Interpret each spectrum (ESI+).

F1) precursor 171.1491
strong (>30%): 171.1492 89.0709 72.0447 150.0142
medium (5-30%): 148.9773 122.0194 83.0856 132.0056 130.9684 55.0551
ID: [M+H]+ of C9H18N2O; best candidate, uncertain: 3-Cyclohexyl-1,1-dimethylurea, CN(C)C(=O)NC1CCCCC1. (p = 0.62). Elutes at 205 s.
Annotated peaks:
- 55.0551 C4H7+
- 72.0447 C3H6NO+
- 83.0856 C6H11+
- 89.0709 C3H9N2O+
- 171.1492 precursor
Chance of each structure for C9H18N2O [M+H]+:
- 3-Cyclohexyl-1,1-dimethylurea, CN(C)C(=O)NC1CCCCC1: 62%
- something else: 38%

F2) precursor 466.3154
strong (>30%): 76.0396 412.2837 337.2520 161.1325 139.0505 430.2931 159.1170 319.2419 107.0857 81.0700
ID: [M+H]+ of C26H43NO6; best candidate, uncertain: glycohyocholic acid, CC(CCC(=O)NCC(=O)O)C1CCC2C3C(O)C(O)C4CC(O)CCC4(C)C3CCC12C. (p = 0.66). Elutes at 211 s.
Annotated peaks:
- 76.0396 C2H6NO2+
- 81.0700 C6H9+
- 107.0857 C8H11+
- 159.1170 C12H15+
- 161.1325 C12H17+
- 319.2419 C24H31+
- 337.2520 C24H33O+
- 412.2837 C26H38NO3+
- 430.2931 C26H40NO4+
Chance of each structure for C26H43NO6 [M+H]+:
- glycohyocholic acid, CC(CCC(=O)NCC(=O)O)C1CCC2C3C(O)C(O)C4CC(O)CCC4(C)C3CCC12C: 66%
- something else: 34%

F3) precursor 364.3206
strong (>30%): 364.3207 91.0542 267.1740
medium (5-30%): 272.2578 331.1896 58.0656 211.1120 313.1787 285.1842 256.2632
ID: The ion is C23H42NO2+. Elutes at 204 s.

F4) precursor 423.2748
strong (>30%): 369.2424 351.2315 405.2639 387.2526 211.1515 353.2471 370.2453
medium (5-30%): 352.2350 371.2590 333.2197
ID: Neutral losses: H2O to 405.2639, 2 H2O to 387.2526, 3 H2O to 369.2424. Ranked ion formulas (unconfirmed): C25H35N4O2+ (85% of fragment height). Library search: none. Elutes at 210 s.

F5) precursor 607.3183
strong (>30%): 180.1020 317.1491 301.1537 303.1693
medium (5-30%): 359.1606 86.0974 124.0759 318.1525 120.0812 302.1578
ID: Ion C33H43N4O7+, likely [M+H]+ of C33H42N4O7; structure open. (p = 0.74). Elutes at 213 s.
Annotated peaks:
- 86.0974 C5H12N+
- 120.0812 C8H10N+
- 124.0759 C7H10NO+
- 180.1020 C10H14NO2+
- 301.1537 C17H21N2O3+
- 303.1693 C17H23N2O3+
- 317.1491 C17H21N2O4+
- 359.1606 C19H23N2O5+

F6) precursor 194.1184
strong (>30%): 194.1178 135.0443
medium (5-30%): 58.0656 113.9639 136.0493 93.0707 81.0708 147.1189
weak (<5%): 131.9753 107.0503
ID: Ion C11H16NO2+, likely [M+H]+ of C11H15NO2; structure open. (p = 0.81). Elutes at 212 s.
Annotated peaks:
- 58.0656 C3H8N+
- 81.0708 C6H9+
- 93.0707 C7H9+
- 107.0503 C7H7O+
- 135.0443 C8H7O2+
- 194.1178 precursor

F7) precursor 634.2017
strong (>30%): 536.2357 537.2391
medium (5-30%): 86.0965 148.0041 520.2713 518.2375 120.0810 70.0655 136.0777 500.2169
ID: By mass alone: 120.0810 C8H10N+, 86.0965 C5H12N+, 70.0655 C4H8N+. No confident formula. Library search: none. Elutes at 206 s.

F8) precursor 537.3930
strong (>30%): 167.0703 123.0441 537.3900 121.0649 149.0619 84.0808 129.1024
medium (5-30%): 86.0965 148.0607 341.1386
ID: Tentatively Lys-CA, CC(CCC(=O)NC(CCCCN)C(=O)O)C1CCC2C3C(O)CC4CC(O)CCC4(C)C3CC(O)C12C or a related isomer (C30H52N2O6, [M+H]+). A better scan would help confirm this. (p = 0.60). Elutes at 208 s.
Annotated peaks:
- 84.0808 C5H10N+
- 86.0965 C5H12N+
- 121.0649 C8H9O+
- 123.0441 C7H7O2+
- 129.1024 C6H13N2O+
- 148.0607 C5H10NO4+
- 167.0703 C9H11O3+
- 537.3900 precursor

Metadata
Source: Mus musculus
Instrument: Q-Exactive
Preparation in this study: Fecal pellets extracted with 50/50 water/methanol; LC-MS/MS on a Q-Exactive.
Time: collection 4
Material: feces
Setting: On counter
Treatment: room air control
Medium: high-fat diet
Cage: 4
Latitude and longitude as deposited: 32.84 N, 117.26 W
Extract: 50/50 water/methanol
Dose: 8 weeks
Genotype: LDLR knockout
Title: Mouse Fecal Metabolites
Accession: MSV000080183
